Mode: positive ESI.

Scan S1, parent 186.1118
strong (>30%): 108.0803 [C7H10N+ (loss of C2H6O3)] 126.0908 [C7H12NO+ (loss of C2H4O2)] 133.9641 186.1116 [C9H16NO3+ (precursor)]
medium (5-30%): 75.9354 115.9536 150.0909 [C9H12NO+ (loss of 2 H2O)] 151.9747 162.9671 168.1011 [C9H14NO2+ (loss of H2O)]
Interpretation: C9H16NO3+; most likely C9H15NO3 as [M+H]+. No structure assigned. Confidence 0.70. Retention time: 0.7 min.
Candidates for C9H15NO3 [M+H]+, with the chance of each: Bao gong teng A, CC(=O)OC1CC2NC1CCC2O: 14%; (6-hydroxy-8-azabicyclo[3.2.1]octan-2-yl) acetate, CC(=O)OC1CCC2NC1CC2O: 9%; COC(=O)C1NCC2C1C2(C)CO (in silico): 3%; other: 74%

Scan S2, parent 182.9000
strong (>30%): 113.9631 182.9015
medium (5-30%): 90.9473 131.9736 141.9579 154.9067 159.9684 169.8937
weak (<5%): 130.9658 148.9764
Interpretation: Likely inorganic or metal-containing ion. Confidence 0.80. Retention time: 0.7 min.

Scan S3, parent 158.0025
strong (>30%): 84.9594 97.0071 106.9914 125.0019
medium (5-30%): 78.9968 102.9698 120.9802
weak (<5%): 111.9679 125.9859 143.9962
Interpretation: Probably not a sample metabolite as such: calcium adduct ion, CaC6H4N3+. Confidence 0.67. Retention time: 0.7 min.

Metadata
Source given for the study: environmental samples
MS platform: Q Exactive
Study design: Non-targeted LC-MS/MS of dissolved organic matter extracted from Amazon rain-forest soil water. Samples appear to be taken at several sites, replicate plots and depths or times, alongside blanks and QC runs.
Preparation in this study: Soil water solid phase extraction (PPL), eluted with methanol; reverse phase C18 LC-MS/MS, Q Exactive, positive electrospray.
Run details: material: soil dissolved organic matter; extract: solid phase extraction (PPL), methanol; setting: Amazon rain-forest soil; method: C18 reverse phase, positive mode, Q Exactive
Title: Soil DOM
Repository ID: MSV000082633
